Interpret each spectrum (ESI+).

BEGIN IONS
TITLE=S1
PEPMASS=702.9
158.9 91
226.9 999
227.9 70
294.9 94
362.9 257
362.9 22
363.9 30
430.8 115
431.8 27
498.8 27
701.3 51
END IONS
Probably not a sample metabolite as such: salt cluster ion, C10H6O16F6Na9+. A better scan would help confirm this. (p = 0.82). RT 11.9 min.

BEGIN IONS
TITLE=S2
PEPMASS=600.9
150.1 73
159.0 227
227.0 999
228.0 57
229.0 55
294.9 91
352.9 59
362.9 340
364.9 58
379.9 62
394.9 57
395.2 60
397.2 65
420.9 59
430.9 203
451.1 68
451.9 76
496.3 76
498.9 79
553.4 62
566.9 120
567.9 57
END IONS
Likely inorganic or metal-containing ion. A better scan would help confirm this. (p = 0.78). RT 11.9 min.

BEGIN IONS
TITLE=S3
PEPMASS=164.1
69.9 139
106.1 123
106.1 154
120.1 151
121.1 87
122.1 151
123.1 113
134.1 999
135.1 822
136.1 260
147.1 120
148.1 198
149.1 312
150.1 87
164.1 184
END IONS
Fragments: 148.1 C10H14N+, 134.1 C9H12N+. Likely formula C11H17N ([M+H]+, ion C11H18N+). RT 12.0 min.

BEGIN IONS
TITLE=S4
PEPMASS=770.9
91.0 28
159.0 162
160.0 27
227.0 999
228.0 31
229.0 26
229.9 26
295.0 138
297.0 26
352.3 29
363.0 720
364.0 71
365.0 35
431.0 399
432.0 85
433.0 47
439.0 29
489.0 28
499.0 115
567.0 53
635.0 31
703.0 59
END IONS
Probably not a sample metabolite as such: salt cluster ion, C11H7O18F6Na10+. A better scan would help confirm this. (p = 0.87). RT 12.4 min.

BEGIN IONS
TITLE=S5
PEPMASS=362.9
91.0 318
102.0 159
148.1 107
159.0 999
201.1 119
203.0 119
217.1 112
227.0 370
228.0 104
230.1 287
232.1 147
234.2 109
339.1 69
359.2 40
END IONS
Likely inorganic or metal-containing ion. A better scan would help confirm this. (p = 0.76). RT 12.4 min.

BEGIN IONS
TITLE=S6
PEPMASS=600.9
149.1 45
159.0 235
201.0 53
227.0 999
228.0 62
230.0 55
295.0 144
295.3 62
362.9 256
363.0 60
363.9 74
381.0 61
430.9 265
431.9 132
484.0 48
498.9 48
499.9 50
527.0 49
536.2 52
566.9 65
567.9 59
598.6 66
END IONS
Likely inorganic or metal-containing ion. A better scan would help confirm this. (p = 0.75). RT 12.4 min.

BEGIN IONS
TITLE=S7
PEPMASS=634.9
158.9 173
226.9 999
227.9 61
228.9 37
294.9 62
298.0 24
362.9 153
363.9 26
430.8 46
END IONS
Likely inorganic or metal-containing ion. A better scan would help confirm this. (p = 0.75). RT 12.9 min.

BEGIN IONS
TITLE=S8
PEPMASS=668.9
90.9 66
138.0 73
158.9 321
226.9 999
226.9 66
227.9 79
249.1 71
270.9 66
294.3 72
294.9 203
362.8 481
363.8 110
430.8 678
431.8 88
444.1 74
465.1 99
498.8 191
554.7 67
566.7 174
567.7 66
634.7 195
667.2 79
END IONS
Likely inorganic or metal-containing ion. A better scan would help confirm this. (p = 0.68). RT 13.0 min.

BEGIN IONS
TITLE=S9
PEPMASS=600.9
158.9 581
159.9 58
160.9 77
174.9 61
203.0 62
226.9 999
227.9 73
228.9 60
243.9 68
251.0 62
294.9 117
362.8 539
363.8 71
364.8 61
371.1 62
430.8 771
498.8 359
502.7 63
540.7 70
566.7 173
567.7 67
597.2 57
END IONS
Likely inorganic or metal-containing ion. A better scan would help confirm this. (p = 0.57). RT 13.0 min.

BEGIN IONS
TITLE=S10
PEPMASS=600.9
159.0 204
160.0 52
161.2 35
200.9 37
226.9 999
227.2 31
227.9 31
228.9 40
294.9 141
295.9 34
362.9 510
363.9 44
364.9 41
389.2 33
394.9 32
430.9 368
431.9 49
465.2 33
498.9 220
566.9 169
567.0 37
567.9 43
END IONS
Likely inorganic or metal-containing ion. A better scan would help confirm this. (p = 0.77). RT 13.1 min.

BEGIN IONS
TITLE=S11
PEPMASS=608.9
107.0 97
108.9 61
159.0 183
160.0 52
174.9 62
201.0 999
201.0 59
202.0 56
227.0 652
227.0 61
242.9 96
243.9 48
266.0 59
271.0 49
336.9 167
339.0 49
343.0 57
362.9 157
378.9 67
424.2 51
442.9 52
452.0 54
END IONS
Likely inorganic or metal-containing ion. A better scan would help confirm this. (p = 0.74). RT 13.2 min.

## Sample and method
Organism listed for the study: Scleractinia
Acquired on: maXis
Preparation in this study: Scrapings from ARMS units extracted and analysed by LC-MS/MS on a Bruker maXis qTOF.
Material: ARMS unit scrapings
Method: maXis qTOF LC-MS
Setting: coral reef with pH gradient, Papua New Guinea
Project: Papua New Guinea pH gradient ARMS
